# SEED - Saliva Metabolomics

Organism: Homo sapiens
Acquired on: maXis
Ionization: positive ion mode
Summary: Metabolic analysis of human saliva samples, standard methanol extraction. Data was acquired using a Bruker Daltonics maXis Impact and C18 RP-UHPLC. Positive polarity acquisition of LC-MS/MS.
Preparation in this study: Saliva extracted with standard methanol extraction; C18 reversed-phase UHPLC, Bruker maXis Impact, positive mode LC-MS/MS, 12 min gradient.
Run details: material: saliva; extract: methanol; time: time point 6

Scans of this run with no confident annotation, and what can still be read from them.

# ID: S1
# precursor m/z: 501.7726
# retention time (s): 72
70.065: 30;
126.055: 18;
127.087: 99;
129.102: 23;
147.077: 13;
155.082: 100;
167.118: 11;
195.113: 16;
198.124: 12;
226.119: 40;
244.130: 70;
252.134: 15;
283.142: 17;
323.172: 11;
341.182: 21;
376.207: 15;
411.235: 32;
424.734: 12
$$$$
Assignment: Low-mass fragments fit 147.077 C5H11N2O3+, 126.055 C6H8NO2+, 70.065 C4H8N+. Possible markers: 70.065 (proline immonium).

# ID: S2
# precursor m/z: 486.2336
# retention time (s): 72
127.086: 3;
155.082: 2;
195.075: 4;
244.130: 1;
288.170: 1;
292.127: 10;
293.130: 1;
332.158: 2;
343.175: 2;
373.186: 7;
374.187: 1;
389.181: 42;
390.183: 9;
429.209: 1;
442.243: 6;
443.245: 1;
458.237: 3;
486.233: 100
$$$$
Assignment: Likely NCC(=O)N1CCCC1C(=O)N1CCCC1C(=O)N1CCCC1C(=O)N1CCCC1C(=O)O or a close isomer (C22H33N5O6, [M+Na]+). Class: Polypeptides. Estimated probability 0.77.
Possible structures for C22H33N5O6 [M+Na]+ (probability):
  NCC(=O)N1CCCC1C(=O)N1CCCC1C(=O)N1CCCC1C(=O)N1CCCC1C(=O)O: 0.77
  other: 0.23
Annotated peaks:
  m/z 486.233 precursor
  m/z 458.237 C21H33N5NaO5+ (loss of CO)
  m/z 442.243 C21H33N5NaO4+ (loss of CO2)
  m/z 292.127 C12H19N3NaO4+
  m/z 195.075 C7H12N2NaO3+
  m/z 127.086 C6H11N2O+

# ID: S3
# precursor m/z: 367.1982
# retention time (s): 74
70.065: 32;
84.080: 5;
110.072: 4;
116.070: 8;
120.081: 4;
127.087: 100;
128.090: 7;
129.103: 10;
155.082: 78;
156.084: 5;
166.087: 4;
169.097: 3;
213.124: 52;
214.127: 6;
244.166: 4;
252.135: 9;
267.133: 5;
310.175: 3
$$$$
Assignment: [M+H]+ of C17H26N4O5; a weak lead is NCC(=O)N1CCCC1C(=O)N1CCCC1C(=O)N1CCCC1C(=O)O or something close to it. Estimated probability 0.63.
Possible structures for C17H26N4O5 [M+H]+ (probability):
  NCC(=O)N1CCCC1C(=O)N1CCCC1C(=O)N1CCCC1C(=O)O: 0.63
  other: 0.37
Annotated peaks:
  m/z 267.133 C13H19N2O4+
  m/z 252.135 C12H18N3O3+
  m/z 213.124 C10H17N2O3+
  m/z 127.087 C6H11N2O+
  m/z 116.070 C5H10NO2+
  m/z 84.080 C5H10N+
  m/z 70.065 C4H8N+

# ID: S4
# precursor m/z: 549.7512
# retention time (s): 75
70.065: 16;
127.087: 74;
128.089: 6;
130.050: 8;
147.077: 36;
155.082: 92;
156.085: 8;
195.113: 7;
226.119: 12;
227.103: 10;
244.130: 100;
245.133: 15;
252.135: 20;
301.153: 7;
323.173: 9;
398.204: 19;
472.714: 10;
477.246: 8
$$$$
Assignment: Low-mass fragments fit 130.050 C5H8NO3+, 70.065 C4H8N+. Possible markers: 70.065 (proline immonium).

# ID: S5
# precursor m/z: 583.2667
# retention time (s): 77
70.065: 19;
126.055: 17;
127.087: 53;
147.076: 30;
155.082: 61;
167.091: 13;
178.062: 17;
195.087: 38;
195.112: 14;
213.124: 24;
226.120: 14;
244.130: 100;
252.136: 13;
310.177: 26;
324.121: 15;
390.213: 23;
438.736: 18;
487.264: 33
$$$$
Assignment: Low-mass fragments fit 147.076 C5H11N2O3+, 127.087 C6H11N2O+, 70.065 C4H8N+. Possible markers: 70.065 (proline immonium).

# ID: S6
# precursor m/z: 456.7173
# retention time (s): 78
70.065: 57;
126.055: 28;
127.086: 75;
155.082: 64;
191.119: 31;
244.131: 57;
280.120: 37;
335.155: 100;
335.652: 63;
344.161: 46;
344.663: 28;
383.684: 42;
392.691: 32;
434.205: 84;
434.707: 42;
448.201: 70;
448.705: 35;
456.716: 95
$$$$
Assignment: Low-mass fragments fit 70.065 C4H8N+. Possible markers: 70.065 (proline immonium).

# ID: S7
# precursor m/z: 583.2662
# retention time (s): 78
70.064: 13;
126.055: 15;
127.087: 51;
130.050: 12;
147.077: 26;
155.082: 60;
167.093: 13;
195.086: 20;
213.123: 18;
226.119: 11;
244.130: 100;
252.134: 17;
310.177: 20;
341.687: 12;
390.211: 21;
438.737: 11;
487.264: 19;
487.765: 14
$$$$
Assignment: Low-mass fragments fit 147.077 C5H11N2O3+, 130.050 C5H8NO3+, 70.064 C4H8N+.

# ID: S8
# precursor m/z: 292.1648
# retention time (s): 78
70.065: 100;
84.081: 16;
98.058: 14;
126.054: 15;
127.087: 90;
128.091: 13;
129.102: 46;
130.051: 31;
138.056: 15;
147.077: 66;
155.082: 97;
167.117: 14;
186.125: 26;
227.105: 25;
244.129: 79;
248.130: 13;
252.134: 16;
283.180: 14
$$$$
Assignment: Low-mass fragments fit 147.077 C5H11N2O3+, 138.056 C7H8NO2+, 130.051 C5H8NO3+, 84.081 C5H10N+, 70.065 C4H8N+. Possible markers: 84.081 (lysine or pipecolate immonium), 70.065 (proline immonium).

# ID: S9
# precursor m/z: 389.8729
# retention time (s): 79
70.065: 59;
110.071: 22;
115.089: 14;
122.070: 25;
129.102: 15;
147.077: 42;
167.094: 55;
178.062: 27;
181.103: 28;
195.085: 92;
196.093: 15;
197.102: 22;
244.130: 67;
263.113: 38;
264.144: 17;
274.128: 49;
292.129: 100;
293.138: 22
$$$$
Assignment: Low-mass fragments fit 110.071 C5H8N3+, 70.065 C4H8N+. Possible markers: 110.071 (histidine immonium), 70.065 (proline immonium).

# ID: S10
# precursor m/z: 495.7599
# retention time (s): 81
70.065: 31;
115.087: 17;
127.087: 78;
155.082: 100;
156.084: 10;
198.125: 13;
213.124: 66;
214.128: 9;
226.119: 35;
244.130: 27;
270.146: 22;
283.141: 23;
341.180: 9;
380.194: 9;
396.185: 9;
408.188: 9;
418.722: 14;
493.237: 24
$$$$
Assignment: Low-mass fragments fit 115.087 C5H11N2O+, 70.065 C4H8N+. Possible markers: 70.065 (proline immonium).

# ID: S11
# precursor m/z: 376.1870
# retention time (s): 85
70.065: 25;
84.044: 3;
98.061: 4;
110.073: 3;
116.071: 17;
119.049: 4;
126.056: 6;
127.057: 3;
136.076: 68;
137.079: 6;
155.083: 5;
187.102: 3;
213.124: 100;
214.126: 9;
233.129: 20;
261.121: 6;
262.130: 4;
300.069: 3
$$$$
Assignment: Likely Tyr-Pro-Pro, NC(Cc1ccc(O)cc1)C(=O)N1CCCC1C(=O)N1CCCC1C(=O)O or a close isomer (C19H25N3O5, [M+H]+). Estimated probability 0.73.
Possible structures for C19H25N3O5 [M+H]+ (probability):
  Tyr-Pro-Pro, NC(Cc1ccc(O)cc1)C(=O)N1CCCC1C(=O)N1CCCC1C(=O)O: 0.73
  other: 0.27
Annotated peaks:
  m/z 233.129 C13H17N2O2+
  m/z 213.124 C10H17N2O3+
  m/z 136.076 C8H10NO+
  m/z 126.056 C6H8NO2+
  m/z 119.049 C8H7O+
  m/z 116.071 C5H10NO2+
  m/z 70.065 C4H8N+

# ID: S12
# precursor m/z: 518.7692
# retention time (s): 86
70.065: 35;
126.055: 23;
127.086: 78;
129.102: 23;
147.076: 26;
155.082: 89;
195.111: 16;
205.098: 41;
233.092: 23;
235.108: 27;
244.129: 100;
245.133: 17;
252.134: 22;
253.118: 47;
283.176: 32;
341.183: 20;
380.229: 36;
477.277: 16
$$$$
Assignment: Low-mass fragments fit 147.076 C5H11N2O3+, 70.065 C4H8N+. Possible markers: 70.065 (proline immonium).

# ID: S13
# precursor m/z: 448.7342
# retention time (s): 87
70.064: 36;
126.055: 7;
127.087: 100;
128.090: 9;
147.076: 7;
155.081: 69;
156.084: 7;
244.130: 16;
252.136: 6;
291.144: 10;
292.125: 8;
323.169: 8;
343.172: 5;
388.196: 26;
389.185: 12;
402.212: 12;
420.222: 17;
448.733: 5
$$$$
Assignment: Low-mass fragments fit 147.076 C5H11N2O3+, 70.064 C4H8N+. Possible markers: 70.064 (proline immonium).

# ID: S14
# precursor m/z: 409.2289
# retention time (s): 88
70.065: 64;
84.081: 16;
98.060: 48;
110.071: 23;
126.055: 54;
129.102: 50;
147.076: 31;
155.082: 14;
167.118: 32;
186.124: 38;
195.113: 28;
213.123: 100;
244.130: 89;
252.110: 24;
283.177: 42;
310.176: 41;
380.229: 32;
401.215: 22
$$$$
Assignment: Low-mass fragments fit 147.076 C5H11N2O3+, 84.081 C5H10N+, 70.065 C4H8N+. Possible markers: 84.081 (lysine or pipecolate immonium), 70.065 (proline immonium).

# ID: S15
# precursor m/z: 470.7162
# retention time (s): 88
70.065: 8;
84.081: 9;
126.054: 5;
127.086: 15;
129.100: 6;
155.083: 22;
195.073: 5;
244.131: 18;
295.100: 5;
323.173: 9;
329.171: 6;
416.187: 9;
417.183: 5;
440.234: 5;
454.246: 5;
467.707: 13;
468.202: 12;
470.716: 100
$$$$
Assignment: Low-mass fragments fit 84.081 C5H10N+, 70.065 C4H8N+. Possible markers: 84.081 (lysine or pipecolate immonium), 70.065 (proline immonium).

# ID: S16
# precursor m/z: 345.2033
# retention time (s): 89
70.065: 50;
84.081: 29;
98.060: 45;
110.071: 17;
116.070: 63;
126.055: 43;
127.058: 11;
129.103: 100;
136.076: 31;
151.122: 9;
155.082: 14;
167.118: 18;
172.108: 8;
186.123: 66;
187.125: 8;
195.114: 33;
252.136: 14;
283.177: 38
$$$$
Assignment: Low-mass fragments fit 151.122 C9H15N2+, 136.076 C8H10NO+, 116.070 C5H10NO2+, 84.081 C5H10N+, 70.065 C4H8N+. Possible markers: 136.076 (tyrosine immonium), 84.081 (lysine or pipecolate immonium), 70.065 (proline immonium).

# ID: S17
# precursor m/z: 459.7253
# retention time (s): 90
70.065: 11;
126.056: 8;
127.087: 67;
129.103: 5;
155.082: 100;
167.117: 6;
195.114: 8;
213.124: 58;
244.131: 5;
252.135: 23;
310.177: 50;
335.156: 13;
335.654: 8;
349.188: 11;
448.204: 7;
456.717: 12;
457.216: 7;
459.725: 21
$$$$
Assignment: Low-mass fragments fit 126.056 C6H8NO2+, 70.065 C4H8N+.

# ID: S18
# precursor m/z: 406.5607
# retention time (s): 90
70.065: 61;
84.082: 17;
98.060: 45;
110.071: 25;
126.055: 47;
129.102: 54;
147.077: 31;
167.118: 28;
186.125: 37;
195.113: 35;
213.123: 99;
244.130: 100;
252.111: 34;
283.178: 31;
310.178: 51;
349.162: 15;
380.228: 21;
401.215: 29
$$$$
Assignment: Low-mass fragments fit 126.055 C6H8NO2+, 84.082 C5H10N+, 70.065 C4H8N+. Possible markers: 84.082 (lysine or pipecolate immonium), 70.065 (proline immonium).

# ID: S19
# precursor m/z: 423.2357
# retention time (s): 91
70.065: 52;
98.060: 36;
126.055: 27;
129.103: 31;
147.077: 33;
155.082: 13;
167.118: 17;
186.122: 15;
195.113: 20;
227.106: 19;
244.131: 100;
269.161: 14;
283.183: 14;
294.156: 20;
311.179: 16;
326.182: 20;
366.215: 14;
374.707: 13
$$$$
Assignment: Low-mass fragments fit 147.077 C5H11N2O3+, 126.055 C6H8NO2+, 98.060 C5H8NO+, 70.065 C4H8N+. Possible markers: 70.065 (proline immonium).

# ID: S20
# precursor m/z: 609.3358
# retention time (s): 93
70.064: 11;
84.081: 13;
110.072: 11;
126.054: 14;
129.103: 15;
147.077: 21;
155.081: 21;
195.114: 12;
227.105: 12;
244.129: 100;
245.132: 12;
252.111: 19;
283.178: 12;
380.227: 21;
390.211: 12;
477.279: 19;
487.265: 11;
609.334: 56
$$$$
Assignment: C27H45N8O8+; most likely C27H44N8O8 as [M+H]+. No structure assigned. Estimated probability 0.81.
Annotated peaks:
  m/z 609.334 precursor
  m/z 477.279 C18H37N8O7+
  m/z 244.129 C10H18N3O4+
  m/z 227.105 C11H11N6+
  m/z 147.077 C5H11N2O3+
  m/z 110.072 C5H8N3+
  m/z 84.081 C5H10N+
  m/z 70.064 C4H8N+

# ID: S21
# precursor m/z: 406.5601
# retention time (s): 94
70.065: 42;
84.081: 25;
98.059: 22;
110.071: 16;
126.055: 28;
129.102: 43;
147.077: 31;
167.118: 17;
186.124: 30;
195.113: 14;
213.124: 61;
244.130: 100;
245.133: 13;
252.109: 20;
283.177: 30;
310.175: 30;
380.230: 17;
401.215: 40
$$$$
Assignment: Low-mass fragments fit 147.077 C5H11N2O3+, 110.071 C5H8N3+, 84.081 C5H10N+, 70.065 C4H8N+. Possible markers: 110.071 (histidine immonium), 84.081 (lysine or pipecolate immonium), 70.065 (proline immonium).

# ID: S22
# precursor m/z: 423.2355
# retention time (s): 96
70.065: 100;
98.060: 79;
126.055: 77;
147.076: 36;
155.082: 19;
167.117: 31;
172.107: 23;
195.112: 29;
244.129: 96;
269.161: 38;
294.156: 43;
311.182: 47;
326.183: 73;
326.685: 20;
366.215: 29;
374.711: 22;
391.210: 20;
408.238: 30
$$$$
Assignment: Neutral losses: CH4O to 391.210. Low-mass fragments fit 172.107 C7H14N3O2+, 147.076 C5H11N2O3+, 70.065 C4H8N+. Possible markers: 70.065 (proline immonium).

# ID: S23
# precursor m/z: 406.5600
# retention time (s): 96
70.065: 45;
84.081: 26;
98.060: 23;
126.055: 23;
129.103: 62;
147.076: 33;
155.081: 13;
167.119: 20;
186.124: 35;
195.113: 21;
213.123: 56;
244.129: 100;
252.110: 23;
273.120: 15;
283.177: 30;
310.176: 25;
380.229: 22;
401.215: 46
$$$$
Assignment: Low-mass fragments fit 167.119 C9H15N2O+, 147.076 C5H11N2O3+, 84.081 C5H10N+, 70.065 C4H8N+. Possible markers: 84.081 (lysine or pipecolate immonium), 70.065 (proline immonium).

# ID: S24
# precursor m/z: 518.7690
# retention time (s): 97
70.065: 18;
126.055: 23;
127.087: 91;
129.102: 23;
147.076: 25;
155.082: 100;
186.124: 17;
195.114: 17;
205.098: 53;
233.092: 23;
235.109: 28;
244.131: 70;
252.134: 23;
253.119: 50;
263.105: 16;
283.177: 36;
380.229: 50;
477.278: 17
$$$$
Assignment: Low-mass fragments fit 147.076 C5H11N2O3+, 70.065 C4H8N+. Possible markers: 70.065 (proline immonium).

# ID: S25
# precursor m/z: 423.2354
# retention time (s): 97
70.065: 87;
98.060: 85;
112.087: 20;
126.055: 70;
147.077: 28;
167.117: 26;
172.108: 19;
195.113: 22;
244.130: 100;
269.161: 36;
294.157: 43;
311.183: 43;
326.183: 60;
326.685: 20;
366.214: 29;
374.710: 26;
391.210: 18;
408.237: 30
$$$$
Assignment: Neutral losses: CH4O to 391.210. Low-mass fragments fit 70.065 C4H8N+. Possible markers: 70.065 (proline immonium).
